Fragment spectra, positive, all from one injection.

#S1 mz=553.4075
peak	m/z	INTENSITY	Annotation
1	89.060	12
2	91.926	6
3	132.984	6
4	193.861	6
5	217.012	6
6	227.201	100	C14H27O2+
7	331.856	5
8	553.408	90	precursor
Interpretation: C30H58NaO7+; most likely C30H58O7 as [M+Na]+. No structure assigned. This ion alone may not settle the call. RT = 9.5 min

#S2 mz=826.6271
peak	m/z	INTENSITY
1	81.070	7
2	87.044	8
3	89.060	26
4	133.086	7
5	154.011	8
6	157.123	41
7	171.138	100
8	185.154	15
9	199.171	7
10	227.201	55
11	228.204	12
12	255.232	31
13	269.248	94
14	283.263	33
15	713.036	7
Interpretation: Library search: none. No confident formula. Small ions: 171.138 C10H19O2+, 157.123 C9H17O2+, 89.060 C4H9O2+, 87.044 C4H7O2+, 81.070 C6H9+. RT = 9.4 min

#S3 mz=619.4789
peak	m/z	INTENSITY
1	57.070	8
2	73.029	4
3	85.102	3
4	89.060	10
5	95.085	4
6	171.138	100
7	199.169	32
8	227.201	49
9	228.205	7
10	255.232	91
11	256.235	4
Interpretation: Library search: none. Formula candidates: C34H67O9+, score 0.40; C35H63N4O5+, score 0.21. Small ions: 171.138 C10H19O2+, 89.060 C4H9O2+, 57.070 C4H9+. RT = 9.4 min

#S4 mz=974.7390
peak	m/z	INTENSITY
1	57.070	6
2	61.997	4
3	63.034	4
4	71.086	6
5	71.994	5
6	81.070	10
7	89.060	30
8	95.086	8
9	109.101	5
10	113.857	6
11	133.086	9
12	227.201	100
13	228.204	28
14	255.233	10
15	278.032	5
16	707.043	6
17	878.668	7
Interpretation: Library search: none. No confident formula. Small ions: 109.101 C8H13+, 95.086 C7H11+, 89.060 C4H9O2+, 81.070 C6H9+, 71.086 C5H11+, 57.070 C4H9+. RT = 9.4 min

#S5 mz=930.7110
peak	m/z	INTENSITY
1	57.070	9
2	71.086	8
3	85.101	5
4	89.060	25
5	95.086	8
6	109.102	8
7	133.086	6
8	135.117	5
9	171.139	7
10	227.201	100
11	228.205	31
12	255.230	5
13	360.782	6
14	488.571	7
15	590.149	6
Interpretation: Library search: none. No confident formula. Small ions: 171.139 C10H19O2+, 135.117 C10H15+, 109.102 C8H13+, 95.086 C7H11+, 89.060 C4H9O2+, 71.086 C5H11+, 57.070 C4H9+. RT = 9.4 min

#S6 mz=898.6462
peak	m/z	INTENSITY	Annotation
1	57.070	6	C4H9+
2	171.138	28	C10H19O2+
3	199.134	9	C11H19O3+
4	199.169	40	C12H23O2+
5	215.129	5	C11H19O4+
6	227.201	100	C14H27O2+
7	228.206	5
8	255.231	11	C16H31O2+
9	283.263	24	C18H35O2+
10	285.206	17	C16H29O4+
Interpretation: Tentative composition C46H92NO15+. RT = 9.5 min

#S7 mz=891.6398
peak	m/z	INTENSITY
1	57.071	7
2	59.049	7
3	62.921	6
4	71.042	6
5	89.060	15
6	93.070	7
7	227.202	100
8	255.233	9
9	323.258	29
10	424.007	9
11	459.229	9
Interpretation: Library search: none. No confident formula. Small ions: 93.070 C7H9+, 89.060 C4H9O2+, 59.049 C3H7O+, 57.071 C4H9+. RT = 9.5 min

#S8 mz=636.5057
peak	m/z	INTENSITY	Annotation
1	57.070	6	C4H9+
2	71.086	3
3	89.060	3
4	171.138	78	C10H19O2+
5	172.142	3
6	199.169	100	C12H23O2+
7	200.173	5
8	227.201	100	C14H27O2+
9	228.204	7
10	255.232	73	C16H31O2+
11	256.235	5
Interpretation: [M+NH4]+ of C34H66O9; probably CCCCCCCCCCCC(=O)OCCOCCOCCOCCOCCOCCOC(=O)CCCCCCCCC or a near isomer. RT = 9.4 min.
Candidates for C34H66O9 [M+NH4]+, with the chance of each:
- CCCCCCCCCCCC(=O)OCCOCCOCCOCCOCCOCCOC(=O)CCCCCCCCC: 72%
- none of these: 28%

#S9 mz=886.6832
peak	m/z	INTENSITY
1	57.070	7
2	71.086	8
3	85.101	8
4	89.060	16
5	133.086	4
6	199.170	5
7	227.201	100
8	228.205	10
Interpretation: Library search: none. No confident formula. Small ions: 89.060 C4H9O2+, 85.101 C6H13+, 71.086 C5H11+, 57.070 C4H9+. RT = 9.5 min

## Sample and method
Species: Homo sapiens
Instrument: Q Exactive
Study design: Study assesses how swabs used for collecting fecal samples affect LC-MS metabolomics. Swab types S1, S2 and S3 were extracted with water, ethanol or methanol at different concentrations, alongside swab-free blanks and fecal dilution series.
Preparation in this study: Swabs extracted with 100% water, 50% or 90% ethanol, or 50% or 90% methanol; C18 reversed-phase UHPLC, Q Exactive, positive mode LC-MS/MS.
Run details: method: C18 RP-UHPLC Q Exactive positive; material: feces; extract: 90% ethanol; swab type: S1
Data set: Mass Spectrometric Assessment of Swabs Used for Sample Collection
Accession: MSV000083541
